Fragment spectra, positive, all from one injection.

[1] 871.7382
VERY STRONG, > 50 %: 277.2158 [C18H29O2+] / 577.5167 [C37H69O4+] / 589.4825 [C37H65O5+] / 615.4958 [C39H67O5+]. STRONG, 15–50 %: 179.1420 [C12H19O+] / 871.7282 [precursor]. MEDIUM, 4–15 %: 278.2179 / 578.5223 / 590.4857 / 616.5018. WEAK, ≤ 4 %: 46.0658 / 57.0707 / 121.1004 / 135.1165.
Call: Tentative composition C55H99O7+.

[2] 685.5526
VERY STRONG, > 50 %: 685.5518 [precursor]. MEDIUM, 4–15 %: 46.0652 / 317.2073 [C18H30NaO3+]. WEAK, ≤ 4 %: 318.2133 / 369.3465 / 431.0887.
Call: Likely the lipid CE 18:3;O (C45H74O3, [M+Na]+).

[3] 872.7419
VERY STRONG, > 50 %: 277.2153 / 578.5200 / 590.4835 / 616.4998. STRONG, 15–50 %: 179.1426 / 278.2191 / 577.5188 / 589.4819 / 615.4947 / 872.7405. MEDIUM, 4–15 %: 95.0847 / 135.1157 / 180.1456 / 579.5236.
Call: Small ions: 95.0847 C7H11+.

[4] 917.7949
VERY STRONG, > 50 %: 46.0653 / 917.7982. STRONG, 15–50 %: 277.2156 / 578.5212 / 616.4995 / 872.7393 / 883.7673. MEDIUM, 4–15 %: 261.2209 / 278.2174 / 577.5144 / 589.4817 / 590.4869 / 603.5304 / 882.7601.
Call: Small ions: 46.0653 C2H8N+.

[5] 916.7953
VERY STRONG, > 50 %: 46.0655 / 916.7903 [precursor]. STRONG, 15–50 %: 277.2159 [C18H29O2+] / 577.5150 / 589.4808 [C37H65O5+] / 615.4976 [C39H67O5+] / 871.7334 [C55H99O7+ loss of C2H7N] / 881.7533. MEDIUM, 4–15 %: 179.1426 [C12H19O+] / 602.5224 / 603.5258 / 616.4989 / 617.5061 / 899.7561.
Call: Tentative composition C57H106NO7+.

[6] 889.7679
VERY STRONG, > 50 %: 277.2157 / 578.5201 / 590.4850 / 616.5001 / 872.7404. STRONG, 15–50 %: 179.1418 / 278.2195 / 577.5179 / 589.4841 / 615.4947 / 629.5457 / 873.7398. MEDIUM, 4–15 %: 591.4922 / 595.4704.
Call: Ion formula C55H102NO7+; adduct and structure open. What was isolated is the M+1 isotope of that ion.

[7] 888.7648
VERY STRONG, > 50 %: 277.2162 [C18H29O2+] / 577.5179 [C37H69O4+] / 589.4815 [C37H65O5+] / 615.4971 [C39H67O5+]. STRONG, 15–50 %: 179.1431 [C12H19O+] / 871.7380 [C55H99O7+ loss of NH3]. MEDIUM, 4–15 %: 135.1167 [C10H15+] / 278.2170 / 578.5203 / 590.4836 / 616.5018 / 629.5473 [C41H73O4+] / 872.7382. WEAK, ≤ 4 %: 603.5342.
Call: C55H102NO7+; most likely C55H98O7 as [M+NH4]+. No structure assigned. Class: Glycerolipids.

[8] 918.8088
VERY STRONG, > 50 %: 46.0655 / 261.2213 [C18H29O+] / 599.5025 / 601.5185 [C39H69O4+] / 883.7712 [C57H103O6+ loss of H2O + NH3]. STRONG, 15–50 %: 605.5487 [C39H73O4+] / 884.7719 / 918.7990. MEDIUM, 4–15 %: 243.2099 [C18H27+] / 578.5204 / 600.5068 / 602.5217 / 603.5357 [C39H71O4+] / 865.7651 [C57H101O5+ loss of 2 H2O + NH3].
Call: Tentative composition C57H108NO7+. Class: Glycerolipids.

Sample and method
Species: Homo sapiens
Mass spectrometer: 6545 Q-TOF LC/MS
Dose: 30 uL injection
Title: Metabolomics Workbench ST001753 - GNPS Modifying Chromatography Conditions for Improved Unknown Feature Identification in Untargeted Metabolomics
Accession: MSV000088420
